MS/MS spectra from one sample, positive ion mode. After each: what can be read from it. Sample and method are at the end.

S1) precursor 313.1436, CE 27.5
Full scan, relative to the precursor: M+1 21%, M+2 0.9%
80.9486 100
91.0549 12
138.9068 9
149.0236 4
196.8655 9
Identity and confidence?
Composition C19H21O4+; not identified further. A better scan would help confirm this. Some main peaks are unassigned, so the spectrum may be mixed. RT = 44 s

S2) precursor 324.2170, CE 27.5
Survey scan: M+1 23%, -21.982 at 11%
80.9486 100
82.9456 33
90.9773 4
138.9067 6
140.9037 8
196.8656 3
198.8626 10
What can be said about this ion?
Ion formula probably C18H30NO4+. A better scan would help confirm this. Some main peaks are unassigned, so the spectrum may be mixed. RT = 44 s

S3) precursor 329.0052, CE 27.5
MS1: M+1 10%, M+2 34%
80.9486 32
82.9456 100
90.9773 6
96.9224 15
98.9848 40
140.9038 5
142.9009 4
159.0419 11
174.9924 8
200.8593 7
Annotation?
Reads as inorganic or metal-containing ion. Confidence 0.80. RT = 44 s

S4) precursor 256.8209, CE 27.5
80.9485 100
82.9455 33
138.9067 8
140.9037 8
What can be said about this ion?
Reads as inorganic or metal-containing ion. Confidence 0.80. RT = 44 s

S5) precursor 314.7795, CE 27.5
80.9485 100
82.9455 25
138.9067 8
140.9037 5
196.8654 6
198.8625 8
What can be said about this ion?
Reads as inorganic or metal-containing ion. Confidence 0.80. RT = 45 s

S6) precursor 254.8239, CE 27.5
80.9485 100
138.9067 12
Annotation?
Reads as inorganic or metal-containing ion. Confidence 0.80. RT = 45 s

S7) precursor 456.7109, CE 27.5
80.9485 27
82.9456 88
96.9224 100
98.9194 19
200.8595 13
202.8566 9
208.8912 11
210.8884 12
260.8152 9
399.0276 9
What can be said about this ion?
Reads as inorganic or metal-containing ion. Confidence 0.65. RT = 45 s

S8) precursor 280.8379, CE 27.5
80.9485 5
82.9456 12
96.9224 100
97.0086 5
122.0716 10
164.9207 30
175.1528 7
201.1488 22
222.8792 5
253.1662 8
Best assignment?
Reads as inorganic or metal-containing ion. A better scan would help confirm this. Confidence 0.78. RT = 45 s

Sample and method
Organism: Homo sapiens
Mass spectrometer: Thermo Q Exactive Orbitrap
Study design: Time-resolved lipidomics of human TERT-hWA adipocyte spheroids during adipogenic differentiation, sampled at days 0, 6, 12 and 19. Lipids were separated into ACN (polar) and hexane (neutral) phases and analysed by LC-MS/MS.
Time: day 0
Method: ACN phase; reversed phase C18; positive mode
Extract: ACN phase
Material: Adipocyte spheroids
Treatment: adipogenic differentiation cocktail
Strain: TERT-hWA
Study: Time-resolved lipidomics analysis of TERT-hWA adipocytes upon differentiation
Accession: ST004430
